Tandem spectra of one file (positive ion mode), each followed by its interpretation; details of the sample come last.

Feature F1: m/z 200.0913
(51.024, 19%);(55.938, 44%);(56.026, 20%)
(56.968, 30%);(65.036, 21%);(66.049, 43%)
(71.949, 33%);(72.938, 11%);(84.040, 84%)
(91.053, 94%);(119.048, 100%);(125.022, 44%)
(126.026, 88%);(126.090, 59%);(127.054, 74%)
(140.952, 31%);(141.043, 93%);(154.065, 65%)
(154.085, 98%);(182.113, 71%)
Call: Best ion formula, uncertain: C9H14NO4+. RT = 5.2 min

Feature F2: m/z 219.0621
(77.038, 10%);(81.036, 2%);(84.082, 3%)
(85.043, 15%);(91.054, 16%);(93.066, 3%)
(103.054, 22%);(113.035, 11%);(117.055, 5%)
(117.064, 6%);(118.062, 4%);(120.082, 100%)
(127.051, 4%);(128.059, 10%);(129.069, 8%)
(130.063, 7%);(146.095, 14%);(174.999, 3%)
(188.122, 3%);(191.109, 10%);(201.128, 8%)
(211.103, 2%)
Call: Low-mass fragments fit 117.055 C5H9O3+, 103.054 C8H7+, 91.054 C7H7+, 77.038 C6H5+. Often a marker: 91.054 (benzyl or tropylium); isomers are possible. No confident formula. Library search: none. RT = 5.2 min

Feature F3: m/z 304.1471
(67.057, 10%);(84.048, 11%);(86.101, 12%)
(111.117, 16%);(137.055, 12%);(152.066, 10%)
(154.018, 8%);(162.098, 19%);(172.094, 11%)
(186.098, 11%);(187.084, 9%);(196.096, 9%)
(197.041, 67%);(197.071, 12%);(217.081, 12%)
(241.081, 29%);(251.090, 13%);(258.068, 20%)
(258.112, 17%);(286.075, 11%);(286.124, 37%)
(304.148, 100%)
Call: Low-mass fragments fit 111.117 C8H15+. No confident formula. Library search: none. RT = 5.2 min

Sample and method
Source given for the study: vinegar
MS platform: Agilent 5977B,  TripleTOF5600
Material: commercial vinegar
Study: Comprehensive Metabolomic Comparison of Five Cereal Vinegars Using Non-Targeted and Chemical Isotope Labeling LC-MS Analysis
